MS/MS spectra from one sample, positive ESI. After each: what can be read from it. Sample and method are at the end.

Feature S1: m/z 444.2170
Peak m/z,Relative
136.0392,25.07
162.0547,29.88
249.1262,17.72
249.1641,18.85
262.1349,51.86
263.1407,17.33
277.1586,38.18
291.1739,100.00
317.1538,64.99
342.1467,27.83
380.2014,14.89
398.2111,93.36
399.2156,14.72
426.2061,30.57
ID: Small ions: 136.0392 C7H6NO2+. No confident formula. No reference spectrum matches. Retention time: 3.9 min.

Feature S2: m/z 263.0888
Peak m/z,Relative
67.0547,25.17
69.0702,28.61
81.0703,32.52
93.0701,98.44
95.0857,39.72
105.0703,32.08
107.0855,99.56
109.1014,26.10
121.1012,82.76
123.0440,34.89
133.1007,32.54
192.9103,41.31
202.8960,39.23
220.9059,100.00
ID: Small ions: 123.0440 C7H7O2+, 121.1012 C9H13+, 109.1014 C8H13+, 107.0855 C8H11+, 105.0703 C8H9+, 95.0857 C7H11+, 93.0701 C7H9+, 81.0703 C6H9+, 69.0702 C5H9+, 67.0547 C5H7+. No confident formula. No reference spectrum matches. Retention time: 4.0 min.

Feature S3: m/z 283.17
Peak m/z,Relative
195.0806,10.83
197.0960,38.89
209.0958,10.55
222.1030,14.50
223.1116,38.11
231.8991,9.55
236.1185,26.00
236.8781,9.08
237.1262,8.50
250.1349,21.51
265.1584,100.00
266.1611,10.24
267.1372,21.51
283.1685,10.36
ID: No confident formula. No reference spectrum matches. Retention time: 4.1 min.

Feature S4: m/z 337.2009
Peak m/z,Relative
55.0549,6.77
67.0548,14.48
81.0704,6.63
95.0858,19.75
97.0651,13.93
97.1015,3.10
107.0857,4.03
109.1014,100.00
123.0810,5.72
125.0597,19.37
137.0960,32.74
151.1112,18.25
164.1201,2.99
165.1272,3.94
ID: Small ions: 137.0960 C9H13O+, 125.0597 C7H9O2+, 123.0810 C8H11O+, 109.1014 C8H13+, 97.0651 C6H9O+, 95.0858 C7H11+, 81.0704 C6H9+, 67.0548 C5H7+. No confident formula. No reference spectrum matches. Retention time: 4.1 min.

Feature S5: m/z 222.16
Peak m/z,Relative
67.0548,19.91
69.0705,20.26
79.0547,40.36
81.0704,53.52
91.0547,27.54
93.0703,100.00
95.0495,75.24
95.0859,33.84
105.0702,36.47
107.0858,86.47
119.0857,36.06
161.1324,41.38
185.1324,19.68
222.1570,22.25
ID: Small ions: 161.1324 C12H17+, 119.0857 C9H11+, 107.0858 C8H11+, 105.0702 C8H9+, 95.0859 C7H11+, 95.0495 C6H7O+, 93.0703 C7H9+, 91.0547 C7H7+, 81.0704 C6H9+, 79.0547 C6H7+, 69.0705 C5H9+, 67.0548 C5H7+. Commonly read as 91.0547 (benzyl or tropylium), though other structures fit. No confident formula. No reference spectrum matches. Retention time: 4.2 min.

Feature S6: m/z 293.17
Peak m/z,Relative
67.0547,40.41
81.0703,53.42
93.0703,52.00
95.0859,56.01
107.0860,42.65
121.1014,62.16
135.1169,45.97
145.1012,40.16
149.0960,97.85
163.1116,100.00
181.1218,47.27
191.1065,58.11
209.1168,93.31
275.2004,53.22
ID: Small ions: 149.0960 C10H13O+, 145.1012 C11H13+, 135.1169 C10H15+, 121.1014 C9H13+, 107.0860 C8H11+, 95.0859 C7H11+, 93.0703 C7H9+, 81.0703 C6H9+, 67.0547 C5H7+. No confident formula. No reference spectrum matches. Retention time: 4.2 min.

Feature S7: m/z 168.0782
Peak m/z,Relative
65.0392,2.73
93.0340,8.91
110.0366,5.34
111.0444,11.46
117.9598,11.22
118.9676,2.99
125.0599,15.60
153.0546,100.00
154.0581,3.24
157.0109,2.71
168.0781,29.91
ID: Small ions: 153.0546 C8H9O3+, 125.0599 C7H9O2+, 111.0444 C6H7O2+, 93.0340 C6H5O+. No confident formula. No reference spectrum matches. Retention time: 4.4 min.

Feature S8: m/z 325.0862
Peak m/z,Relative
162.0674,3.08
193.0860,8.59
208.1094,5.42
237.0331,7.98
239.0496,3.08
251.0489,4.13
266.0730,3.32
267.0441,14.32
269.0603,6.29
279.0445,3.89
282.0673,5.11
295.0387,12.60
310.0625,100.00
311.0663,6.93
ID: No confident formula. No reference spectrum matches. Retention time: 4.4 min.

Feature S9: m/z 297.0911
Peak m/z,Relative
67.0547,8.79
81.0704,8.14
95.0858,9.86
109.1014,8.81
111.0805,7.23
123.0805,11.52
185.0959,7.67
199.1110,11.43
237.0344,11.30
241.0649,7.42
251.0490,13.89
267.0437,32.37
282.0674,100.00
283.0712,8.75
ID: Small ions: 123.0805 C8H11O+, 111.0805 C7H11O+, 109.1014 C8H13+, 95.0858 C7H11+, 81.0704 C6H9+, 67.0547 C5H7+. No confident formula. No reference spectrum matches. Retention time: 4.4 min.

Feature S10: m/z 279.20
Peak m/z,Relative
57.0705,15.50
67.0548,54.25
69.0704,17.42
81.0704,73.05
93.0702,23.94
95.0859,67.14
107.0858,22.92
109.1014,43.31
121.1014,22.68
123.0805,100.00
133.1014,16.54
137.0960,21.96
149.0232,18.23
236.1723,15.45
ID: Small ions: 69.0704 C5H9+, 67.0548 C5H7+, 57.0705 C4H9+. No confident formula. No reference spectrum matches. Retention time: 4.4 min.

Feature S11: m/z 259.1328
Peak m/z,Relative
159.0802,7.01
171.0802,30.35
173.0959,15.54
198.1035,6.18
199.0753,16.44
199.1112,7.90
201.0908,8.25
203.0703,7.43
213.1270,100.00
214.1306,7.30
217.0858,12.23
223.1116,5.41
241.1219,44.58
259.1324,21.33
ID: No confident formula. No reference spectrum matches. Retention time: 4.5 min.

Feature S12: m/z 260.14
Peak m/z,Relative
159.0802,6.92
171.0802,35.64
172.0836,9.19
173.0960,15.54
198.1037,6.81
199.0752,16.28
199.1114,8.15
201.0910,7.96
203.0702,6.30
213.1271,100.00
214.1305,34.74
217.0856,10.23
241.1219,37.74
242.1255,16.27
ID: Probably not a sample metabolite as such: calcium adduct ion, CaC10H24N2O3+. Retention time: 4.5 min.

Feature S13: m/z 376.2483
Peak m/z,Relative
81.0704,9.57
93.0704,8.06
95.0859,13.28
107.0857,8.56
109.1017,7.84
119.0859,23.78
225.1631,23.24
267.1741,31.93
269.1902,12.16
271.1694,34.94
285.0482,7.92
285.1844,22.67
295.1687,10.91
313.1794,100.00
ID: Small ions: 119.0859 C9H11+, 109.1017 C8H13+, 107.0857 C8H11+, 95.0859 C7H11+, 93.0704 C7H9+, 81.0704 C6H9+. No confident formula. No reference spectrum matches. Retention time: 4.5 min.

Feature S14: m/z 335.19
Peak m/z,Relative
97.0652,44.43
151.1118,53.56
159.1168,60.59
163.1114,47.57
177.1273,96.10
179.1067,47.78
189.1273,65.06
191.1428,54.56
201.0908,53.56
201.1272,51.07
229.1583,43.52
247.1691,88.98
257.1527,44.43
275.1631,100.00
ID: Small ions: 159.1168 C12H15+, 151.1118 C10H15O+, 97.0652 C6H9O+. No confident formula. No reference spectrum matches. Retention time: 4.5 min.

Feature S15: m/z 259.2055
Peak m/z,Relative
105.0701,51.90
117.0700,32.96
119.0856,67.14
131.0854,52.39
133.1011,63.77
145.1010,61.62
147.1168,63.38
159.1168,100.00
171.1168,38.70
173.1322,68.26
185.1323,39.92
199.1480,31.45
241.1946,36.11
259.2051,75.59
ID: Small ions: 171.1168 C13H15+, 159.1168 C12H15+, 147.1168 C11H15+, 145.1010 C11H13+, 133.1011 C10H13+, 131.0854 C10H11+, 119.0856 C9H11+, 117.0700 C9H9+, 105.0701 C8H9+. No confident formula. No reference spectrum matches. Retention time: 4.6 min.

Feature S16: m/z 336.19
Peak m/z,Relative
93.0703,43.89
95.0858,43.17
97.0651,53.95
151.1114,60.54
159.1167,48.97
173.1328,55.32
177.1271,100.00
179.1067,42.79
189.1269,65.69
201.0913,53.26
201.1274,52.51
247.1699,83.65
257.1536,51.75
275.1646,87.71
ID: Small ions: 159.1167 C12H15+, 97.0651 C6H9O+, 95.0858 C7H11+, 93.0703 C7H9+. No confident formula. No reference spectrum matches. Retention time: 4.6 min.

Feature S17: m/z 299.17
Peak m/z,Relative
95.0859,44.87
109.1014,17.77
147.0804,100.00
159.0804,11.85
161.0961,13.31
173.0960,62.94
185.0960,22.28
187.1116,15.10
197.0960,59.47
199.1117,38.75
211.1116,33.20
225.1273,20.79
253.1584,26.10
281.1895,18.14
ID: Small ions: 95.0859 C7H11+. No confident formula. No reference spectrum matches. Retention time: 4.6 min.

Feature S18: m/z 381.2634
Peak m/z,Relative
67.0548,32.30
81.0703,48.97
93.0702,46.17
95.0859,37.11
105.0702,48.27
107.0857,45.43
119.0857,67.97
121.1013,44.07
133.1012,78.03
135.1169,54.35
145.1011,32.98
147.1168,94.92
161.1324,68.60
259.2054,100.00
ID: Small ions: 161.1324 C12H17+, 147.1168 C11H15+, 145.1011 C11H13+, 135.1169 C10H15+, 133.1012 C10H13+, 121.1013 C9H13+, 119.0857 C9H11+, 107.0857 C8H11+, 105.0702 C8H9+, 95.0859 C7H11+, 93.0702 C7H9+, 81.0703 C6H9+, 67.0548 C5H7+. No confident formula. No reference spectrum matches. Retention time: 4.7 min.

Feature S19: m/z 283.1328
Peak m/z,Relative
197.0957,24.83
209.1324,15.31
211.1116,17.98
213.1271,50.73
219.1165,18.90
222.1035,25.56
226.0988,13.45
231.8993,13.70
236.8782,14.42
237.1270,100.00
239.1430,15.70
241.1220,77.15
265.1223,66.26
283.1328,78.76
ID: No confident formula. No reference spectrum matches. Retention time: 4.7 min.

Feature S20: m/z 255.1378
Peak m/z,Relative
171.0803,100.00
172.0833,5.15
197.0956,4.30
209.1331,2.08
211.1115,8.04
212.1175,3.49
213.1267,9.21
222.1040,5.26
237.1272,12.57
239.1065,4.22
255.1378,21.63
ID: No confident formula. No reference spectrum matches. Retention time: 4.7 min.

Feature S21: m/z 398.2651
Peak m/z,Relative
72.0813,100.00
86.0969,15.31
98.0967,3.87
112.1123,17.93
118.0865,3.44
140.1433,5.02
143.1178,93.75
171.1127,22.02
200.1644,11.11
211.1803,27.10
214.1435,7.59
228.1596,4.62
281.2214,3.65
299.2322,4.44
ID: Small ions: 143.1178 C7H15N2O+, 140.1433 C9H18N+, 112.1123 C7H14N+, 86.0969 C5H12N+, 72.0813 C4H10N+. Commonly read as 86.0969 (leucine or isoleucine immonium), though other structures fit. No confident formula. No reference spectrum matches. Retention time: 4.7 min.

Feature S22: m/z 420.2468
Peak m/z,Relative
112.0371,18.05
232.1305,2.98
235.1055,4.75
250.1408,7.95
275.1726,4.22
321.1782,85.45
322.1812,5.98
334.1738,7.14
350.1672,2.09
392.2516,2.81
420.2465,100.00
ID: No confident formula. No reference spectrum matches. Retention time: 4.7 min.

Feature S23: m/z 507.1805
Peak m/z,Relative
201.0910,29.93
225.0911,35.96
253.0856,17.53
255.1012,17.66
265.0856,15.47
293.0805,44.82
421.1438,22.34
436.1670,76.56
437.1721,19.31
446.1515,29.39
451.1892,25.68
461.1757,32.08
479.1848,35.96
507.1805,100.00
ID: No confident formula. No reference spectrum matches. Retention time: 4.7 min.

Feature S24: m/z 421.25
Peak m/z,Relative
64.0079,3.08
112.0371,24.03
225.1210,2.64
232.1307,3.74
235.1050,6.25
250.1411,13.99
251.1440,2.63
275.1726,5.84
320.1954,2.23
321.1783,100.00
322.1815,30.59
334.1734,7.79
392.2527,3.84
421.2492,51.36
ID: C20H35N3NaO5+; most likely C20H35N3O5 as [M+Na]+. No structure assigned. The selected precursor is its M+1 isotope peak. Retention time: 4.8 min.

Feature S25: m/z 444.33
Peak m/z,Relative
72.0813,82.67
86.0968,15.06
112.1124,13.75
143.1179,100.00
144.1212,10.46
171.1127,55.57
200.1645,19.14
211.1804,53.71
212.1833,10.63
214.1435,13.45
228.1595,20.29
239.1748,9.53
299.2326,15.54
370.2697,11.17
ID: Small ions: 143.1179 C7H15N2O+, 112.1124 C7H14N+, 86.0968 C5H12N+, 72.0813 C4H10N+. Commonly read as 86.0968 (leucine or isoleucine immonium), though other structures fit. No confident formula. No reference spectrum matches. Retention time: 4.8 min.

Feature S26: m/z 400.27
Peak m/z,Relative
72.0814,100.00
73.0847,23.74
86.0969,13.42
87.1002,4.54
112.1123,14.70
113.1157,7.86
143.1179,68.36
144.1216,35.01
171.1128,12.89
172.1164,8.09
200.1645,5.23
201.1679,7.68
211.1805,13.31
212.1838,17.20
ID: Small ions: 143.1179 C7H15N2O+, 112.1123 C7H14N+, 86.0969 C5H12N+, 72.0814 C4H10N+. No confident formula. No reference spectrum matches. Retention time: 4.8 min.

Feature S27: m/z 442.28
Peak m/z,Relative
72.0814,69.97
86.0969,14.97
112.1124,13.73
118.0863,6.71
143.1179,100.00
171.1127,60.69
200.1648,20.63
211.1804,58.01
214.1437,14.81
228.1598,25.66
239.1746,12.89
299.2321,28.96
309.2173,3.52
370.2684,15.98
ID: Small ions: 143.1179 C7H15N2O+, 118.0863 C5H12NO2+, 112.1124 C7H14N+, 86.0969 C5H12N+, 72.0814 C4H10N+. No confident formula. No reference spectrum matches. Retention time: 4.8 min.

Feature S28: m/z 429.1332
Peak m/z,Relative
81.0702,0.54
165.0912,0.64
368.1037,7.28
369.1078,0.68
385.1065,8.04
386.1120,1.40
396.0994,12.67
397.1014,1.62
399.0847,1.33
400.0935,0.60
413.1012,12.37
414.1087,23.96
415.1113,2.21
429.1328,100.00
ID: No confident formula. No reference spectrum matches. Retention time: 4.9 min.

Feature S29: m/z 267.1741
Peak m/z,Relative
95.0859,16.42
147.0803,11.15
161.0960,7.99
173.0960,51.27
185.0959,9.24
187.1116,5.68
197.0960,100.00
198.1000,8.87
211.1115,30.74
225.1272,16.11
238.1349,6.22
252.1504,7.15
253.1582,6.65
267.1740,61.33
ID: Small ions: 161.0960 C11H13O+, 147.0803 C10H11O+, 95.0859 C7H11+. No confident formula. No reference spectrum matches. Retention time: 5.0 min.

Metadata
Source: Euphorbiaceae
Instrument: Q-Exactive Plus
Preparation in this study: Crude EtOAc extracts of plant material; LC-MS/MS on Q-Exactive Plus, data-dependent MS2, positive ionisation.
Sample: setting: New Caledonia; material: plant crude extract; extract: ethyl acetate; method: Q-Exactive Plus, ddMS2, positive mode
Project: New Caledonian Euphorbiaceae part2
